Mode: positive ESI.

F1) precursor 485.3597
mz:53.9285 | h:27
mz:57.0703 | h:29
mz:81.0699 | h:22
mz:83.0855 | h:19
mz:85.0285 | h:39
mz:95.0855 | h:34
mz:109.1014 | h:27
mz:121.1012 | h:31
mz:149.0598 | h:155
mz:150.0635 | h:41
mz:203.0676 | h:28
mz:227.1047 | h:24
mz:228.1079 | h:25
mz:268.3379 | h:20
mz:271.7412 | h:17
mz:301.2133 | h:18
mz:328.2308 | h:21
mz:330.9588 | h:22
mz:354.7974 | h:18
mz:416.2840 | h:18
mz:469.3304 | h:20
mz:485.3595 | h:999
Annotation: Fragments with one fitting formula: 109.1014 C8H13+, 95.0855 C7H11+, 85.0285 C4H5O2+, 83.0855 C6H11+, 81.0699 C6H9+, 57.0703 C4H9+. Observed at 7.1 min.

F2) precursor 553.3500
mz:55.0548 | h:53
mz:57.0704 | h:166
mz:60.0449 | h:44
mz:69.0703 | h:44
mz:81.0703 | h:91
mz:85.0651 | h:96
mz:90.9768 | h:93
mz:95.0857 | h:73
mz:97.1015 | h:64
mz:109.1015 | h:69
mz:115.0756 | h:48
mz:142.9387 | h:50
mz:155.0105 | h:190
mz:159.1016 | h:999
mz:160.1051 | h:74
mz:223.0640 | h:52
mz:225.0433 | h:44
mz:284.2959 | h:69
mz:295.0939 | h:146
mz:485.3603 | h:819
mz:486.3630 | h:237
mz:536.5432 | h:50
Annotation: Fragments with one fitting formula: 159.1016 C8H15O3+, 109.1015 C8H13+, 97.1015 C7H13+, 95.0857 C7H11+, 85.0651 C5H9O+, 81.0703 C6H9+, 57.0704 C4H9+, 55.0548 C4H7+. Observed at 7.0 min.

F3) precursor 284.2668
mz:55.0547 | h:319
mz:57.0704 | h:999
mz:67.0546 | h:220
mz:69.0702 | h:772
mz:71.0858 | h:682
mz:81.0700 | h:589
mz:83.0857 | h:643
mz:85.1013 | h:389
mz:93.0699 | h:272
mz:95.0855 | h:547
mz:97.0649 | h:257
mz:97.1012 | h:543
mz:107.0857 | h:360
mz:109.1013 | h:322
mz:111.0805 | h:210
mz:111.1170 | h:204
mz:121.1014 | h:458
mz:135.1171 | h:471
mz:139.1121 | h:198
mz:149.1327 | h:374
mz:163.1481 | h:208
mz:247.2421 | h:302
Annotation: Ion C18H35O2+, likely [M+H]+ of C18H34O2; structure open. The selected precursor is its M+1 isotope peak. Estimated probability 0.72. Observed at 6.2 min.

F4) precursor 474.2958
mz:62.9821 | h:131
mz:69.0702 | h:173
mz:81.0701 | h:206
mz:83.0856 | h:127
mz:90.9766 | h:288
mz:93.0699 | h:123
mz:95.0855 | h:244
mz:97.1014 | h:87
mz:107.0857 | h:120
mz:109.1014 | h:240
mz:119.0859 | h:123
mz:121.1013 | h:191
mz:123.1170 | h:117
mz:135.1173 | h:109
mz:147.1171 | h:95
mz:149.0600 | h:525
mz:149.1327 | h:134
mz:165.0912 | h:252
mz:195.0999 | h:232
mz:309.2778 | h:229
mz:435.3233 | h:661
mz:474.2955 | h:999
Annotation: Fragments with one fitting formula: 149.1327 C11H17+, 147.1171 C11H15+, 135.1173 C10H15+, 123.1170 C9H15+, 119.0859 C9H11+, 109.1014 C8H13+, 107.0857 C8H11+, 97.1014 C7H13+, 95.0855 C7H11+, 93.0699 C7H9+, 83.0856 C6H11+, 81.0701 C6H9+, 69.0702 C5H9+. Observed at 7.0 min.

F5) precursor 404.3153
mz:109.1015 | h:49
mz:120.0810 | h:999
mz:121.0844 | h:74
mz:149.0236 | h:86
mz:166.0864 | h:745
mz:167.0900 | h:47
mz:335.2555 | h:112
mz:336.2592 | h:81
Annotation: Likely Phe-C16:0, CCCCCCCCCCCCCCCC(=O)NC(Cc1ccccc1)C(=O)O or a close isomer (C25H41NO3, [M+H]+). Class: Carboxylic acids and derivatives. Estimated probability 0.80. Observed at 6.8 min.
Peak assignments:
166.0864: C9H12NO2+
149.0236: C8H5O3+
120.0810: C8H10N+
109.1015: C8H13+
Chance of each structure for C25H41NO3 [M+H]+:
Phe-C16:0, CCCCCCCCCCCCCCCC(=O)NC(Cc1ccccc1)C(=O)O (80%)
something else (20%)

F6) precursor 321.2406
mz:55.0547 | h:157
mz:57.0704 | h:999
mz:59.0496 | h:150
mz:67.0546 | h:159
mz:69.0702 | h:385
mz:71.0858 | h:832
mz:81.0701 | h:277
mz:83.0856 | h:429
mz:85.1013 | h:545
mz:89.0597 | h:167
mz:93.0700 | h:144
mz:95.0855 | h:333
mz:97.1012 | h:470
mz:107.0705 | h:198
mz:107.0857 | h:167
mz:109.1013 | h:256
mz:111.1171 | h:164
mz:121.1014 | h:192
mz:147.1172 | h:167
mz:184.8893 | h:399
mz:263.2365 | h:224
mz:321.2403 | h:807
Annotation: Tentative composition C18H34NaO3+. Another ion of the same compound would help confirm this. Estimated probability 0.85. Observed at 6.8 min.
Peak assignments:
321.2403: C18H34NaO3+ precursor
263.2365: C18H31O+ (H3NaO2 lost)
147.1172: C11H15+
111.1171: C8H15+
109.1013: C8H13+
107.0857: C8H11+
107.0705: C4H11O3+
97.1012: C7H13+
95.0855: C7H11+
93.0700: C7H9+
85.1013: C6H13+
83.0856: C6H11+
81.0701: C6H9+
71.0858: C5H11+
69.0702: C5H9+
67.0546: C5H7+
59.0496: C3H7O+
57.0704: C4H9+
55.0547: C4H7+

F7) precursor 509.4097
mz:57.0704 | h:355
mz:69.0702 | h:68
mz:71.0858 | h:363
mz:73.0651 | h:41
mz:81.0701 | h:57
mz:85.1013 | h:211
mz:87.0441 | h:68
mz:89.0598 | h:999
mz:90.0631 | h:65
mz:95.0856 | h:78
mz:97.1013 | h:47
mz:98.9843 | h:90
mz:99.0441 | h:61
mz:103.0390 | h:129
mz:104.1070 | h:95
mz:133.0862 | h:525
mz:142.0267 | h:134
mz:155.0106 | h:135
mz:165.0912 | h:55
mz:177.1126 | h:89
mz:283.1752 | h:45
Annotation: Fragments with one fitting formula: 133.0862 C6H13O3+, 104.1070 C5H14NO+, 103.0390 C4H7O3+, 99.0441 C5H7O2+, 95.0856 C7H11+, 89.0598 C4H9O2+, 87.0441 C4H7O2+, 85.1013 C6H13+, 81.0701 C6H9+, 71.0858 C5H11+, 69.0702 C5H9+, 57.0704 C4H9+. Observed at 6.2 min.

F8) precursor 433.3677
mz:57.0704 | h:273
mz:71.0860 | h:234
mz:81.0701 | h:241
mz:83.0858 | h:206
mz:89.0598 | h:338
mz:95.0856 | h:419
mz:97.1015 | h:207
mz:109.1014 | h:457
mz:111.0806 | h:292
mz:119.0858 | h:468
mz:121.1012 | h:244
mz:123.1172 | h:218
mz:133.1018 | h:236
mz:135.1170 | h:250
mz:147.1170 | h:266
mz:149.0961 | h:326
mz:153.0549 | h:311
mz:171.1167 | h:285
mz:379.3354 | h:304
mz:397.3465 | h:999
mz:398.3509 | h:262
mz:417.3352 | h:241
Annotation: Ion C28H49O3+, likely [M+H]+ of C28H48O3; structure open. Estimated probability 0.82. Observed at 6.5 min.
Peak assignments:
397.3465: C28H45O+ (2 H2O lost)
379.3354: C28H43+ (3 H2O lost)
171.1167: C13H15+
153.0549: C8H9O3+
149.0961: C10H13O+
147.1170: C11H15+
135.1170: C10H15+
133.1018: C10H13+
123.1172: C9H15+
119.0858: C9H11+
111.0806: C7H11O+
109.1014: C8H13+
97.1015: C7H13+
95.0856: C7H11+
83.0858: C6H11+
81.0701: C6H9+
71.0860: C5H11+
57.0704: C4H9+

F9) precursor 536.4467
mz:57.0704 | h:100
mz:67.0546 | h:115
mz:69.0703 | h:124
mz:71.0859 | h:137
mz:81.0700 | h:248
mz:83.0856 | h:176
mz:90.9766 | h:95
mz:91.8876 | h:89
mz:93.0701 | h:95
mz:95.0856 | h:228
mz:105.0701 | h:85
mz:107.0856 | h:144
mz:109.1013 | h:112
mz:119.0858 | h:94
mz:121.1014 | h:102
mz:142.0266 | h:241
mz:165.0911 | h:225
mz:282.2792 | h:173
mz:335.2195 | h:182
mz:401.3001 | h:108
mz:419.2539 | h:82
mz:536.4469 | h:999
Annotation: Fragments with one fitting formula: 119.0858 C9H11+, 109.1013 C8H13+, 107.0856 C8H11+, 105.0701 C8H9+, 95.0856 C7H11+, 93.0701 C7H9+, 83.0856 C6H11+, 81.0700 C6H9+, 71.0859 C5H11+, 69.0703 C5H9+, 67.0546 C5H7+, 57.0704 C4H9+. Observed at 6.9 min.

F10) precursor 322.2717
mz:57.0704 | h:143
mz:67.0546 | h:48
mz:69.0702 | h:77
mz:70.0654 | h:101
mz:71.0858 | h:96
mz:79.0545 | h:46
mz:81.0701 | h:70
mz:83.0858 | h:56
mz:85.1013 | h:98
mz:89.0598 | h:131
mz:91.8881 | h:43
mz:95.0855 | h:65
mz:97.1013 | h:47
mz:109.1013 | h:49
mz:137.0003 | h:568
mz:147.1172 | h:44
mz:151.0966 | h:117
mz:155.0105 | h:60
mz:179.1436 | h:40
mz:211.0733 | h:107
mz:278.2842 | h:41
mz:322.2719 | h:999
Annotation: Tentative composition C18H37NNaO2+. Another ion of the same compound would help confirm this. Estimated probability 0.82. Observed at 5.4 min.
Peak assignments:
322.2719: C18H37NNaO2+ precursor
147.1172: C11H15+
109.1013: C8H13+
97.1013: C7H13+
95.0855: C7H11+
85.1013: C6H13+
83.0858: C6H11+
81.0701: C6H9+
79.0545: C6H7+
71.0858: C5H11+
70.0654: C4H8N+
69.0702: C5H9+
67.0546: C5H7+
57.0704: C4H9+

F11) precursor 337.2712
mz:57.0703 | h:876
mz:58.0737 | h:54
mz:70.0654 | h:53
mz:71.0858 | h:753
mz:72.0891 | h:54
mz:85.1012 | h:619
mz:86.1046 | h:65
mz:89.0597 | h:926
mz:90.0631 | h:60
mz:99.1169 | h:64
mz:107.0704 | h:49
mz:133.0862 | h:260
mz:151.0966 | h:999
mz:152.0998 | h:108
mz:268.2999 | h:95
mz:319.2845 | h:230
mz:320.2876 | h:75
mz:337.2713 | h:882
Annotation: Fragments with one fitting formula: 151.0966 C6H15O4+, 133.0862 C6H13O3+, 99.1169 C7H15+, 89.0597 C4H9O2+, 85.1012 C6H13+, 71.0858 C5H11+, 70.0654 C4H8N+, 57.0703 C4H9+. Observed at 5.7 min.

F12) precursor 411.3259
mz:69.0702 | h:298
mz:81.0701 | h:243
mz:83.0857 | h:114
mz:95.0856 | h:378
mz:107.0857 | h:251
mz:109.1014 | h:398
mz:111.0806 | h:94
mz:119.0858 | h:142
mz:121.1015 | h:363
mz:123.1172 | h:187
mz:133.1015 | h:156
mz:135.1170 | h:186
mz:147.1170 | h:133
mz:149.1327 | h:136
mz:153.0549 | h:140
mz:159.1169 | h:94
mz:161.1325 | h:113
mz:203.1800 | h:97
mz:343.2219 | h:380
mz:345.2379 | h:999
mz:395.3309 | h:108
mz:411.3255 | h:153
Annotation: The ion is C28H43O2+. A better scan would help confirm this. Estimated probability 0.95. Observed at 7.2 min.
Peak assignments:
411.3255: C28H43O2+ precursor
203.1800: C15H23+
161.1325: C12H17+
159.1169: C12H15+
149.1327: C11H17+
147.1170: C11H15+
135.1170: C10H15+
133.1015: C10H13+
123.1172: C9H15+
119.0858: C9H11+
111.0806: C7H11O+
109.1014: C8H13+
107.0857: C8H11+
95.0856: C7H11+
83.0857: C6H11+
81.0701: C6H9+
69.0702: C5H9+

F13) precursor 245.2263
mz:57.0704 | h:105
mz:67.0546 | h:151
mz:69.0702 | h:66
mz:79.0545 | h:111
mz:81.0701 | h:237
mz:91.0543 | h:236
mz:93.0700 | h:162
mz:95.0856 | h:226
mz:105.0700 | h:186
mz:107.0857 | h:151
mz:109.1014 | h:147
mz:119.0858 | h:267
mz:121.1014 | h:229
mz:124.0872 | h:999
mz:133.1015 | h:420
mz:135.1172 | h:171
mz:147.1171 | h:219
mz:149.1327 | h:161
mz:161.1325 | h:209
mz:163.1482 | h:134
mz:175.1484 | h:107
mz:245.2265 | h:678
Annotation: The ion is C18H29+. Estimated probability 1.00. Observed at 6.1 min.
Peak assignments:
245.2265: C18H29+ precursor
175.1484: C13H19+ (C5H10 lost)
163.1482: C12H19+ (C6H10 lost)
161.1325: C12H17+ (C6H12 lost)
149.1327: C11H17+ (C7H12 lost)
147.1171: C11H15+ (C7H14 lost)
135.1172: C10H15+
133.1015: C10H13+
119.0858: C9H11+
109.1014: C8H13+
107.0857: C8H11+
105.0700: C8H9+
95.0856: C7H11+
93.0700: C7H9+
91.0543: C7H7+
81.0701: C6H9+
79.0545: C6H7+
69.0702: C5H9+
67.0546: C5H7+
57.0704: C4H9+
Chance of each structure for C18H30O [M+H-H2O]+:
octadeca-7,9,12,15-tetraen-6-ol, CCC=CCC=CCC=CC=CC(O)CCCCC (5%)
something else (95%)

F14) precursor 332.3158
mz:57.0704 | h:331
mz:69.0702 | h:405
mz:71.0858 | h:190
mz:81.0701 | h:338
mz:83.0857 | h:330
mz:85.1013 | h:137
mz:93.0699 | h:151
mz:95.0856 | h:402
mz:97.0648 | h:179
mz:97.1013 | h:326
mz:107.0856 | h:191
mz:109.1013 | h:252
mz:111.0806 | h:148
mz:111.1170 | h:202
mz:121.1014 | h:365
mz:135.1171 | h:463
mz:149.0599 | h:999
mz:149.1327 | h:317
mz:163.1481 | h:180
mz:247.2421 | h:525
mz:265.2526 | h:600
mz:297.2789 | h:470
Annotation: The ion is C19H42NO3+. Class: Fatty Acyls. Estimated probability 0.98. Observed at 6.7 min.
Peak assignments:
297.2789: C19H37O2+ (H2O + NH3 lost)
265.2526: C18H33O+ (CH9NO2 lost)
247.2421: C18H31+ (CH11NO3 lost)
163.1481: C12H19+
149.1327: C11H17+
135.1171: C10H15+
111.1170: C8H15+
111.0806: C7H11O+
109.1013: C8H13+
107.0856: C8H11+
97.1013: C7H13+
97.0648: C6H9O+
95.0856: C7H11+
93.0699: C7H9+
85.1013: C6H13+
83.0857: C6H11+
81.0701: C6H9+
71.0858: C5H11+
69.0702: C5H9+
57.0704: C4H9+

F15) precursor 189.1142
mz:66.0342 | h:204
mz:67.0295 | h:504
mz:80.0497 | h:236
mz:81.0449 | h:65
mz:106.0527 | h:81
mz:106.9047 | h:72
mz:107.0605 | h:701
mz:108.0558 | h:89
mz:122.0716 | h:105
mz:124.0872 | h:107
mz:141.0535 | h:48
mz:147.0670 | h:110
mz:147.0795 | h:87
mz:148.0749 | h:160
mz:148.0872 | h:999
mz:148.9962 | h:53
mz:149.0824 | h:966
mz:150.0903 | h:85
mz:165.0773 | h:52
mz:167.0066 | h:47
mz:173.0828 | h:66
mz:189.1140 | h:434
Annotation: Tentative composition C10H13N4+. Estimated probability 0.69. Observed at 7.3 min.
Peak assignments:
189.1140: C10H13N4+ precursor
173.0828: C9H9N4+ (CH4 lost)
149.0824: C7H9N4+ (C3H4 lost)
148.0872: C8H10N3+ (C2H3N lost)
148.0749: C7H8N4+•
147.0670: C7H7N4+ (C3H6 lost)
124.0872: C6H10N3+ (C4H3N lost)
122.0716: C6H8N3+ (C4H5N lost)
108.0558: C5H6N3+ (C5H7N lost)
107.0605: C6H7N2+ (C4H6N2 lost)
81.0449: C4H5N2+
80.0497: C5H6N+
67.0295: C3H3N2+
66.0342: C4H4N+

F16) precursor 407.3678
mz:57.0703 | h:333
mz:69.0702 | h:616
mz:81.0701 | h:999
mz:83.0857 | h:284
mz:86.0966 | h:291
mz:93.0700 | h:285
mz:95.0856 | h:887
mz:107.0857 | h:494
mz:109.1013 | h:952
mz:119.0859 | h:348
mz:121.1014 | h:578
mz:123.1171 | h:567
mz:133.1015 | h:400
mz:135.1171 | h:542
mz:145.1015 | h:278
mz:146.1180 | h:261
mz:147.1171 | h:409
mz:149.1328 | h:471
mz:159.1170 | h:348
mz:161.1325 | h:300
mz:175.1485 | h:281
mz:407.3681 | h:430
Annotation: Fragments with one fitting formula: 161.1325 C12H17+, 159.1170 C12H15+, 149.1328 C11H17+, 147.1171 C11H15+, 146.1180 C7H16NO2+, 145.1015 C11H13+, 135.1171 C10H15+, 133.1015 C10H13+, 123.1171 C9H15+, 119.0859 C9H11+, 109.1013 C8H13+, 107.0857 C8H11+, 95.0856 C7H11+, 93.0700 C7H9+, 86.0966 C5H12N+, 83.0857 C6H11+, 81.0701 C6H9+, 69.0702 C5H9+, 57.0703 C4H9+. Observed at 7.1 min.

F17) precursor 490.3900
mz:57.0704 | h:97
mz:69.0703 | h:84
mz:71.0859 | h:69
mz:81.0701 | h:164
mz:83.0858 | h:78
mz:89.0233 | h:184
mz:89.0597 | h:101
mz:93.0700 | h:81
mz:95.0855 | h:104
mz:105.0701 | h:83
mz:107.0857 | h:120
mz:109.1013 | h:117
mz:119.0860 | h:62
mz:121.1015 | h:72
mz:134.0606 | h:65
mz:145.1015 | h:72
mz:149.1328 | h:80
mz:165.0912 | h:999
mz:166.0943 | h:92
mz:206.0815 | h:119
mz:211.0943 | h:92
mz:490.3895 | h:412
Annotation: Tentative composition C30H52NO4+. Estimated probability 0.59. Observed at 6.7 min.
Peak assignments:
490.3895: C30H52NO4+ precursor
206.0815: C11H12NO3+
165.0912: C10H13O2+
149.1328: C11H17+
145.1015: C11H13+
134.0606: C8H8NO+
119.0860: C9H11+
109.1013: C8H13+
107.0857: C8H11+
105.0701: C8H9+
95.0855: C7H11+
93.0700: C7H9+
89.0233: C3H5O3+
83.0858: C6H11+
81.0701: C6H9+
71.0859: C5H11+
69.0703: C5H9+
57.0704: C4H9+

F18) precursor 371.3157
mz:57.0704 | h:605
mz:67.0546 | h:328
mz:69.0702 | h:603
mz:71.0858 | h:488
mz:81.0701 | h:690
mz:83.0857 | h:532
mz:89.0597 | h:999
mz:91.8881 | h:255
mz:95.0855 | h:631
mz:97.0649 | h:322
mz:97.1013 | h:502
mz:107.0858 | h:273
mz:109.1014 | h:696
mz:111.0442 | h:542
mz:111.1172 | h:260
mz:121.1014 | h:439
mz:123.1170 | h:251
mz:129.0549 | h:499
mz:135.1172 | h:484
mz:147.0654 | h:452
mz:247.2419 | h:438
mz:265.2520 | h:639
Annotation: Ion C22H43O4+, likely [M+H]+ of C22H42O4; structure open. Estimated probability 0.78. Observed at 7.1 min.
Peak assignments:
147.0654: C6H11O4+
135.1172: C10H15+
129.0549: C6H9O3+
123.1170: C9H15+
111.1172: C8H15+
111.0442: C6H7O2+
109.1014: C8H13+
107.0858: C8H11+
97.1013: C7H13+
97.0649: C6H9O+
95.0855: C7H11+
83.0857: C6H11+
81.0701: C6H9+
71.0858: C5H11+
69.0702: C5H9+
67.0546: C5H7+
57.0704: C4H9+

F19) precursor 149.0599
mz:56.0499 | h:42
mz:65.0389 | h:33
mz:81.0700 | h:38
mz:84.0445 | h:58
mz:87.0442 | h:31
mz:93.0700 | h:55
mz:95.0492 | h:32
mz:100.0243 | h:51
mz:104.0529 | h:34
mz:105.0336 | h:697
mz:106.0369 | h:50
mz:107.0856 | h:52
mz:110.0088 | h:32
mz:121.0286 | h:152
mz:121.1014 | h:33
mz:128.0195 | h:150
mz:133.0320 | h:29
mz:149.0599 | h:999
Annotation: Ion C9H9O2+, likely [M+H]+ of C9H8O2; structure open. Estimated probability 0.86. Observed at 5.7 min.
Peak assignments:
149.0599: C9H9O2+ precursor
121.0286: C7H5O2+ (C2H4 lost)
105.0336: C7H5O+ (C2H4O lost)
95.0492: C6H7O+ (C3H2O lost)
93.0700: C7H9+ (C2O2 lost)
65.0389: C5H5+ (C4H4O2 lost)
Chance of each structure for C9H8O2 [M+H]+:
Vinyl benzoate, C=COC(=O)c1ccccc1 (30%)
something else (70%)

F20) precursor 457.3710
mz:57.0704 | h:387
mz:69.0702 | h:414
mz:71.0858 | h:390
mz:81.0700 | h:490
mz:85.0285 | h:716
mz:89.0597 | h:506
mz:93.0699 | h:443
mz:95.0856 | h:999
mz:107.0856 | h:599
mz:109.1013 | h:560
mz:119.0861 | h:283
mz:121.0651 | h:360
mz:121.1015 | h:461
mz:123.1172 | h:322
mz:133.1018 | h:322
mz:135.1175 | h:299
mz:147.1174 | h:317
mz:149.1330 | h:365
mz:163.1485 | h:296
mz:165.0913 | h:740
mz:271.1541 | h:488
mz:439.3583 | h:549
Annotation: Fragments with one fitting formula: 165.0913 C10H13O2+, 163.1485 C12H19+, 149.1330 C11H17+, 147.1174 C11H15+, 135.1175 C10H15+, 133.1018 C10H13+, 123.1172 C9H15+, 121.0651 C8H9O+, 119.0861 C9H11+, 109.1013 C8H13+, 107.0856 C8H11+, 95.0856 C7H11+, 93.0699 C7H9+, 89.0597 C4H9O2+, 85.0285 C4H5O2+, 81.0700 C6H9+, 71.0858 C5H11+, 69.0702 C5H9+, 57.0704 C4H9+. Observed at 6.6 min.

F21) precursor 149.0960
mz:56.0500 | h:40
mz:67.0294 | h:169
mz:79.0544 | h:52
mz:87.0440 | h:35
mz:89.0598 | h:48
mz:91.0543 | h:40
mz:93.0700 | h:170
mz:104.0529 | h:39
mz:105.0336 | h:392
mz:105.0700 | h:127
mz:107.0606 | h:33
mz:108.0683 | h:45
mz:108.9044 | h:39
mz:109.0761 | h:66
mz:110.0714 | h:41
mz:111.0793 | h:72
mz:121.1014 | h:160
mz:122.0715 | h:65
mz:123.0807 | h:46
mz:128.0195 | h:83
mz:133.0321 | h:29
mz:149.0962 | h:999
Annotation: Tentative composition C10H13O+. Estimated probability 0.59. Observed at 6.6 min.
Peak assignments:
149.0962: C10H13O+ precursor
123.0807: C8H11O+ (C2H2 lost)
105.0700: C8H9+ (C2H4O lost)
105.0336: C7H5O+ (C3H8 lost)
93.0700: C7H9+ (C3H4O lost)
91.0543: C7H7+ (C3H6O lost)
79.0544: C6H7+ (C4H6O lost)
Chance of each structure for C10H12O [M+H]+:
Mesitaldehyde, Cc1cc(C)c(C=O)c(C)c1 (15%)
2,4,5-trimethylbenzaldehyde, Cc1cc(C)c(C=O)cc1C (3%)
something else (82%)

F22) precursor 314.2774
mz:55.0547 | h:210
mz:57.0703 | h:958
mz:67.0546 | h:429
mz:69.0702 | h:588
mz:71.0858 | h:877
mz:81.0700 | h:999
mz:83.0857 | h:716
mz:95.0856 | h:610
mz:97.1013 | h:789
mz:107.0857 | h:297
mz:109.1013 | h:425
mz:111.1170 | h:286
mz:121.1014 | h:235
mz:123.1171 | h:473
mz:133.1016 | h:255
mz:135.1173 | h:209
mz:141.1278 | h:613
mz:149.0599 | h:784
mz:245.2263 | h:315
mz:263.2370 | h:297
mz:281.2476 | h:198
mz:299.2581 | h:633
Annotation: Ion C19H37O3+, likely [M+H]+ of C19H36O3; structure open. The selected precursor is its M+1 isotope peak. Estimated probability 0.86. Observed at 7.0 min.

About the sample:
Sample origin: Homo sapiens
Acquired on: Q Exactive
Study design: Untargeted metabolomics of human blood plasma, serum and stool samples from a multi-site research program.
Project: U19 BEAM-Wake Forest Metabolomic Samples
